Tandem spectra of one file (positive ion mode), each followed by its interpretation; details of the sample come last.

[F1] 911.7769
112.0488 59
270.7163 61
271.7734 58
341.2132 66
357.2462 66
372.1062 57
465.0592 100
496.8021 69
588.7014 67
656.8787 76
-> Best ion formula, uncertain: C57H103N2O6+. This ion alone may not settle the call. It comes off at 26.8 min.

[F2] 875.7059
571.5757 3
573.5283 9
575.5603 10
593.4984 18
595.5255 100 C35H72NaO5+
596.5203 8
597.5225 97
598.5283 8
599.5222 3
619.5132 92
620.5201 9
621.5314 39
622.5181 4
623.5164 7
647.6031 3
857.7930 4
858.7687 3
-> Likely formula C55H96O6 ([M+Na]+, ion C55H96NaO6+). Likely class: Glycerolipids. This scan alone may not settle the call. It comes off at 26.9 min.

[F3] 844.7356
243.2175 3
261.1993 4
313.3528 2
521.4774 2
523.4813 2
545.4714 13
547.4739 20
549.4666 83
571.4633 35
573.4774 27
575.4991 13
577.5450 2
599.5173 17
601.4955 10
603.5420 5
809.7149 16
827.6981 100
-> Composition C53H98NO6+; not identified further. This scan alone may not settle the call. It comes off at 26.9 min.

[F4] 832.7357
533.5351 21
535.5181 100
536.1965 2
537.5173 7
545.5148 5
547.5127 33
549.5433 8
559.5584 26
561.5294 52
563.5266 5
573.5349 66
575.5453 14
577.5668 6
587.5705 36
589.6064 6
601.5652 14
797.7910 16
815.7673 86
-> Composition C52H98NO6+; not identified further. This scan alone may not settle the call. It comes off at 26.9 min.

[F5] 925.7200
351.2344 8
575.5464 9
576.5721 3
577.6663 3
578.5771 4
595.5381 4
597.5228 91 C40H69O3+
598.5358 10
599.5469 4
600.5735 5
601.5799 5
602.5803 4
603.5882 2
621.5424 41
622.5476 5
623.6365 5
624.5601 3
625.5829 5
626.5770 7
627.5510 9
628.5734 4
643.5197 7
645.5361 58
646.5492 7
647.5675 10
653.6257 3
669.5351 100
670.5149 13
671.5587 8
889.7444 3
907.2332 3
907.8643 46
908.9194 25
-> Composition C59H98NaO6+; not identified further. Likely class: Glycerolipids. This scan alone may not settle the call. It comes off at 26.9 min.

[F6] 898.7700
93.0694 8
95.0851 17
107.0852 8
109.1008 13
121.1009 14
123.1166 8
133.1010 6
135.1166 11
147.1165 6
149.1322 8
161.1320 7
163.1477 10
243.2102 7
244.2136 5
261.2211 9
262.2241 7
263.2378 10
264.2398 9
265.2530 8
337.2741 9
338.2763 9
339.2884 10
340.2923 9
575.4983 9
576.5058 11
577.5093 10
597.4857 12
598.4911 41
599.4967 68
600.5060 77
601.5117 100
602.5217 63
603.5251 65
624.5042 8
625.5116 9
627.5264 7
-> Composition C57H102NO6+; not identified further. The selected precursor is its M+2 isotope peak. It comes off at 26.9 min.

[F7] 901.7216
569.5197 3
571.4802 4
595.4954 7
597.5314 20
598.5850 3
599.5631 8
601.5756 8 C37H77O5+
602.6077 2
619.5280 79
620.5683 10
621.5446 100 C39H73O5+
622.6160 14
623.5490 77
624.5430 12 C40H73NaO3+•
625.5490 5
645.5375 21
646.5683 3
647.5426 12
673.5685 5
883.8469 7
884.8242 3
-> Likely formula C57H98O6 ([M+Na]+, ion C57H98NaO6+). Likely class: Glycerolipids. This scan alone may not settle the call. It comes off at 27.0 min.

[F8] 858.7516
559.5188 8
561.5064 59 C33H69O6+
563.4901 7
573.5093 12 C34H69O6+
575.5052 4
585.5281 4
587.5331 13
599.5394 42 C40H71O3+
601.5090 4
823.7562 8
841.7277 100 C54H97O6+ (loss of NH3)
-> Best ion formula, uncertain: C54H100NO6+. This scan alone may not settle the call. It comes off at 27.0 min.

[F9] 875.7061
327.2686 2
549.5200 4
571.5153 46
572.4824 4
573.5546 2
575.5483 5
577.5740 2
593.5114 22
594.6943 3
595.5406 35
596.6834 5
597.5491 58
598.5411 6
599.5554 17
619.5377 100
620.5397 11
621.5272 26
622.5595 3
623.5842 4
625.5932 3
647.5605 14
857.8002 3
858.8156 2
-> Composition C55H96NaO6+; not identified further. This scan alone may not settle the call. It comes off at 27.0 min.

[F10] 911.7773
95.0851 80 C7H11+
109.1003 76 C8H13+
121.1009 55 C9H13+
121.9731 48
135.1157 77 C10H15+
149.1318 55 C11H17+
192.9108 48
285.2879 51
332.1854 42 C19H26NO4+
337.2679 51 C16H37N2O5+
424.3588 53
563.6718 60
600.5105 57 C39H68O4+•
602.5182 59
614.5214 100
836.7318 56 C54H96N2O4+•
894.7502 57 C57H100NO6+ (loss of NH3)
-> Best ion formula, uncertain: C57H103N2O6+. This ion alone may not settle the call. It comes off at 27.0 min.

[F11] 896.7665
287.2011 3
339.2979 2
549.4843 7 C35H65O4+
573.5446 6 C35H73O5+
575.5250 64
597.5117 21 C39H67NO3+•
599.5258 18 C39H69NO3+•
601.5367 19 C36H73O6+
603.5394 6
623.5399 12 C42H71O3+
625.5342 12
861.7560 7
879.7540 100
-> Composition C57H102NO6+; not identified further. Likely class: Glycerolipids. It comes off at 27.0 min.

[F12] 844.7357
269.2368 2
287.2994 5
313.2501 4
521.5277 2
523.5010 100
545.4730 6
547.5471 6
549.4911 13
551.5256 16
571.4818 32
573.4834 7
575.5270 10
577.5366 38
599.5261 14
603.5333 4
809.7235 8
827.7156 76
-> Composition C53H98NO6+; not identified further. This scan alone may not settle the call. It comes off at 27.0 min.

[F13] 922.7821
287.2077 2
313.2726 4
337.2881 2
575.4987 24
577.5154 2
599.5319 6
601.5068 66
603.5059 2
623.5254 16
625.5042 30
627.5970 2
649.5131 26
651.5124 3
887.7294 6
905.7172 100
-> Composition C59H104NO6+; not identified further. It comes off at 27.0 min.

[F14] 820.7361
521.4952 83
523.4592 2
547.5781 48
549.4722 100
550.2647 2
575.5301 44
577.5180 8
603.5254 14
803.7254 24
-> Best ion formula, uncertain: C51H98NO6+. It comes off at 27.1 min.

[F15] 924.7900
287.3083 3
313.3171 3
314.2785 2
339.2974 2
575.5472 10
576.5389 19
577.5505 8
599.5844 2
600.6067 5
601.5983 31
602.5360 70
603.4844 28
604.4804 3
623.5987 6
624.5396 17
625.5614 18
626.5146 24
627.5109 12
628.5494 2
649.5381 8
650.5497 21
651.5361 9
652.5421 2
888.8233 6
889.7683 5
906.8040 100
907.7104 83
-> Best ion formula, uncertain: C59H104NO6+. The selected precursor is its M+2 isotope peak. It comes off at 27.1 min.

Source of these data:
MS platform: LTQ Velos ETD
Study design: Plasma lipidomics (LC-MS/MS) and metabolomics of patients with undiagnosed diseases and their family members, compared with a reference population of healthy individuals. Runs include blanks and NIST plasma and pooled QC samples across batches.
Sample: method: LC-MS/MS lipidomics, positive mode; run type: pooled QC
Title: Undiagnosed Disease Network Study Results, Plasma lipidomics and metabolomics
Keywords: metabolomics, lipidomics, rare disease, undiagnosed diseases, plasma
